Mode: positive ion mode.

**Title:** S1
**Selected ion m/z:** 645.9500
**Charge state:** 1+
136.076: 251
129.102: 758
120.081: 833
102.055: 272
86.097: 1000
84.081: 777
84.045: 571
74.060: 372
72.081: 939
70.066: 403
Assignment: By mass alone: 136.076 C8H10NO+, 120.081 C8H10N+, 102.055 C4H8NO2+, 86.097 C5H12N+, 84.081 C5H10N+, 84.045 C4H6NO+, 74.060 C3H8NO+, 72.081 C4H10N+, 70.066 C4H8N+. Often a marker: 136.076 (tyrosine immonium), 120.081 (phenylalanine immonium), 86.097 (leucine or isoleucine immonium); isomers are possible. Elutes at 241 s.

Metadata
Source: Mus musculus
Acquired on: Q Exactive
Sample: material: duodenum; extract: methanol-water (1:1); method: reverse phase C18, positive ESI, Q Exactive
Study: ABX 3D Mouse Plates 1-16
Tags: 3DMouse
Repository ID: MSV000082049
